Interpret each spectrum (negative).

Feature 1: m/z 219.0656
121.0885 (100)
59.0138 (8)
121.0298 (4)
Neutral losses: H3PO4 to 121.0885. Fragments with one fitting formula: 59.0138 C2H3O2-. Observed at 360 s. Energy setting: 77.

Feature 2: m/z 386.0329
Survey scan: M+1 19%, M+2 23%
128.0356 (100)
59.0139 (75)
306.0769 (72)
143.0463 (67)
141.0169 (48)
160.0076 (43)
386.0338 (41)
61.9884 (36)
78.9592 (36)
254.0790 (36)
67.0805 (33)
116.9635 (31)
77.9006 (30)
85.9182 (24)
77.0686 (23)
Neutral losses: SO3 to 306.0769. Fragments with one fitting formula: 143.0463 C5H7N2O3-, 128.0356 C5H6NO3-, 59.0139 C2H3O2-. Ranked ion formulas (unconfirmed): C10H16N3O9S2- 0.11. Observed at 444 s. Energy setting: 77.

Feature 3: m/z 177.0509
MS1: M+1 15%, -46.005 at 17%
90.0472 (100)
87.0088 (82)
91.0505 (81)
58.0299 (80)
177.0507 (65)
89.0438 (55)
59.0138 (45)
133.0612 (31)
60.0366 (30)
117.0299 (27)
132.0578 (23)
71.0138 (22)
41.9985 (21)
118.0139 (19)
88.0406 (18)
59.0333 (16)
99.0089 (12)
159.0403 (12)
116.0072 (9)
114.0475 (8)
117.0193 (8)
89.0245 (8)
Neutral losses: H2O to 159.0403, CO2 to 133.0612, C2H4O2 to 117.0299, C3H2O3 to 91.0505. Fragments with one fitting formula: 117.0193 C4H5O4-, 99.0089 C4H3O3-, 89.0245 C3H5O3-, 88.0406 C3H6NO2-, 87.0088 C3H3O3-, 71.0138 C3H3O2-, 59.0138 C2H3O2-, 58.0299 C2H4NO-. Observed at 427 s. Energy setting: 77.

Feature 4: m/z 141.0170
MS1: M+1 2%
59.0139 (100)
Probably not a sample metabolite as such: salt cluster ion, C4H6O4Na-. A better scan would help confirm this. Observed at 361 s. Energy setting: 77.

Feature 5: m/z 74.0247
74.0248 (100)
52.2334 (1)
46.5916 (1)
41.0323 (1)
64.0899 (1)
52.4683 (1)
Composition C2H4NO2-; not identified further. Possibly formed in the source. Observed at 452 s. Energy setting: 77.

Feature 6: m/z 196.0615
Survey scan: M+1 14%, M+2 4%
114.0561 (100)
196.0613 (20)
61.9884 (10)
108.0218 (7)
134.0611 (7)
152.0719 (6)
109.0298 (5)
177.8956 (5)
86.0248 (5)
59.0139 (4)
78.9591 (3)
Composition C9H10NO4-; not identified further. A better scan would help confirm this. Observed at 350 s. Energy setting: 77.
Peaks: 59.0139 C2H3O2- (loss of C7H7NO2); 86.0248 C3H4NO2- (loss of C6H6O2); 109.0298 C6H5O2- (loss of C3H5NO2); 114.0561 C5H8NO2- (loss of C4H2O2); 134.0611 C8H8NO- (loss of CH2O3); 152.0719 C8H10NO2- (loss of CO2); 196.0613 precursor

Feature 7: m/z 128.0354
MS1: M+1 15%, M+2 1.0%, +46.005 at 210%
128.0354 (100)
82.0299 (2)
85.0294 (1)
Composition C5H6NO3-; not identified further. A better scan would help confirm this. Observed at 428 s. Energy setting: 77.
Peaks: 82.0299 C4H4NO- (loss of CH2O2); 85.0294 C4H5O2- (loss of HNCO); 128.0354 precursor

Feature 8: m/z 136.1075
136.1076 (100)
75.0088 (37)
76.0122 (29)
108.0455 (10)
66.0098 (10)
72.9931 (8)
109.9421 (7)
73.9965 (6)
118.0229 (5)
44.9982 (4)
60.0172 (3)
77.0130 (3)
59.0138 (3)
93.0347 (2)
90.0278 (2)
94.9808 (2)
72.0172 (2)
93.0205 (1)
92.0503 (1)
Unknown. The spectrum may be mixed. Observed at 349 s. Energy setting: 77.

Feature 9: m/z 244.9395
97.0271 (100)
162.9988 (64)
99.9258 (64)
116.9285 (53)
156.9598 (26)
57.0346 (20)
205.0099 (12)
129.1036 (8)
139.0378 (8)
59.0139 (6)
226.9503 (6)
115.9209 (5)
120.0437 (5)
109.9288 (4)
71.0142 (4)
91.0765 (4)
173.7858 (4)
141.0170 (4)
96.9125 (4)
No confident match or formula. The spectrum may be mixed. Observed at 416 s. Energy setting: 77.

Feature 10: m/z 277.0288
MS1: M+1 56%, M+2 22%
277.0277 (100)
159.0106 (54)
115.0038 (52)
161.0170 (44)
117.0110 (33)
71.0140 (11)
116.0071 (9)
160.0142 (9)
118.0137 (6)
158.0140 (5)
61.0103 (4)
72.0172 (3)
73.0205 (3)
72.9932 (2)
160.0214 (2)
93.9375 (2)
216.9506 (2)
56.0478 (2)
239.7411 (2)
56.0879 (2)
Fragments with one fitting formula: 71.0140 C3H3O2-. Observed at 434 s. Energy setting: 77.

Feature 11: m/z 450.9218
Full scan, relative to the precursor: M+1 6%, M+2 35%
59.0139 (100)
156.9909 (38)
Fragments with one fitting formula: 59.0139 C2H3O2-. Ranked ion formulas (unconfirmed): C10H8ClO16S- 0.12. Observed at 361 s. Energy setting: 77.

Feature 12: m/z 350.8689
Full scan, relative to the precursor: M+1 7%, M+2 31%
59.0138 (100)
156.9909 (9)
Fragments with one fitting formula: 59.0138 C2H3O2-. Ranked ion formulas (unconfirmed): C7H6BrCl2O7- 0.08. Observed at 363 s. Energy setting: 77.

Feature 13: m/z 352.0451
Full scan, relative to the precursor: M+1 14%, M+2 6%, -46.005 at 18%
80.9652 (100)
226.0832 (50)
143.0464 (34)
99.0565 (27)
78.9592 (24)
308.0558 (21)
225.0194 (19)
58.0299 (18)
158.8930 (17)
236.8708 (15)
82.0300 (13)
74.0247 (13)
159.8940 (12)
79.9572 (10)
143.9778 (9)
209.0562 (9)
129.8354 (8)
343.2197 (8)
Neutral losses: CO2 to 308.0558. Fragments with one fitting formula: 143.0464 C5H7N2O3-, 99.0565 C4H7N2O-, 82.0300 C4H4NO-, 74.0247 C2H4NO2-, 58.0299 C2H4NO-. Ranked ion formulas (unconfirmed): C10H14N3O9S- 0.43. Observed at 462 s. Energy setting: 77.

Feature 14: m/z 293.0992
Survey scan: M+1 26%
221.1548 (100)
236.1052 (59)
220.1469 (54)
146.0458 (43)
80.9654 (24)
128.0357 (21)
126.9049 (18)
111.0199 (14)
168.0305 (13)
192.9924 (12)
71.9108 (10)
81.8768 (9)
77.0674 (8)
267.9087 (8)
Composition C10H17N2O8-; not identified further. Another ion of the same compound would help confirm this. Much of the strong signal is not assigned to this ion. Observed at 430 s. Energy setting: 77.

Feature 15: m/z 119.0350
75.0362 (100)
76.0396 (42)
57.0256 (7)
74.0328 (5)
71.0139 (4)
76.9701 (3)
Composition C4H7O4-; not identified further. Much of the strong signal is not assigned to this ion. The spectrum may be mixed. Observed at 344 s. Energy setting: 77.

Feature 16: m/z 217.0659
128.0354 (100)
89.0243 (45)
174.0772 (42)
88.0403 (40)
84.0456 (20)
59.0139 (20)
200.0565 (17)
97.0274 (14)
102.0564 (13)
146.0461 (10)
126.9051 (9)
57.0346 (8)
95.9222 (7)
Fragments with one fitting formula: 128.0354 C5H6NO3-, 102.0564 C4H8NO2-, 89.0243 C3H5O3-, 88.0403 C3H6NO2-, 84.0456 C4H6NO-, 59.0139 C2H3O2-, 57.0346 C3H5O-. The spectrum may be mixed. Observed at 413 s. Energy setting: 77.

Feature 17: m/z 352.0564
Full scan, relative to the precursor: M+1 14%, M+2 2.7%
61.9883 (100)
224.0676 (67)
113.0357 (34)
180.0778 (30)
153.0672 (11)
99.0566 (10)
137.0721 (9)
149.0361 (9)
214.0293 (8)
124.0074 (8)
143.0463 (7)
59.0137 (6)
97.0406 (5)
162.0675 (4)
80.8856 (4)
Fragments with one fitting formula: 153.0672 C7H9N2O2-, 143.0463 C5H7N2O3-, 137.0721 C7H9N2O-, 113.0357 C4H5N2O2-, 99.0566 C4H7N2O-, 97.0406 C4H5N2O-, 59.0137 C2H3O2-. Observed at 344 s. Energy setting: 77.

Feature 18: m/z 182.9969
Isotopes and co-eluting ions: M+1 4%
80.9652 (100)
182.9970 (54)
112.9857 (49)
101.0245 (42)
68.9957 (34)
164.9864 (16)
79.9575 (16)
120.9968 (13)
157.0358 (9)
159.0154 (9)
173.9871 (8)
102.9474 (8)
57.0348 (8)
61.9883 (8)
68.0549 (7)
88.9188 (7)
Best ion formula, uncertain: C4H7O6S-. The call may need more than this one scan. Observed at 414 s. Energy setting: 77.
Peaks: 57.0348 C3H5O- (loss of CH2O5S); 80.9652 HO3S- (loss of C4H6O3); 101.0245 C4H5O3- (loss of H2O3S); 120.9968 C3H5O3S- (loss of CH2O3); 164.9864 C4H5O5S- (loss of H2O); 182.9970 precursor

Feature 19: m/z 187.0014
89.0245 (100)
Neutral losses: H3PO4 to 89.0245. Fragments with one fitting formula: 89.0245 C3H5O3-. Ranked ion formulas (unconfirmed): C3H8O7P- 0.89. Top candidate: [M-H]- of C3H9O7P. Observed at 359 s. Energy setting: 77.

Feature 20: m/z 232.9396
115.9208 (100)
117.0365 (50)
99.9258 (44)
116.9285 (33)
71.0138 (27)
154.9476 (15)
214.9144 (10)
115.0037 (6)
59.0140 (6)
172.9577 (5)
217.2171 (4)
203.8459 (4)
Likely inorganic or metal-containing ion. Observed at 437 s. Energy setting: 77.

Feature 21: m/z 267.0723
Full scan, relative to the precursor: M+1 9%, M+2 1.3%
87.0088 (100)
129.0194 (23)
[M-H]- of C9H16O9; best candidate, uncertain: deamino-beta-neuraminic acid, O=C(O)C1(O)CC(O)C(O)C(C(O)C(O)CO)O1. Observed at 423 s. Energy setting: 77.
Peaks: 87.0088 C3H3O3- (loss of C6H12O6); 129.0194 C5H5O4- (loss of C4H10O5)
Chance of each structure for C9H16O9 [M-H]-: deamino-beta-neuraminic acid, O=C(O)C1(O)CC(O)C(O)C(C(O)C(O)CO)O1 0.63; siaX, O=C(O)C(=O)CC(O)C(O)C(O)C(O)C(O)CO 0.18; other 0.19

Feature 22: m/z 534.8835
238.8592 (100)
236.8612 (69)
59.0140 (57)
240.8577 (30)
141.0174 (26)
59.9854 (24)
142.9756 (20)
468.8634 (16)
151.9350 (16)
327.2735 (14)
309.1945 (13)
Likely inorganic or metal-containing ion. Observed at 361 s. Energy setting: 77.

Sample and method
Source: Mus musculus
Instrument: Thermo orbitrap exploris 240
This injection: material: differentiated brown adipocytes; genotype: control (empty vector); treatment: 13C-labelled BCAA (Leu, Ile, Val) tracer; time: 24 h; Cell; chromatography: HILIC; ACQUITY UPLC BEH Amide (100 × 2.1mm, 1.7um)
Data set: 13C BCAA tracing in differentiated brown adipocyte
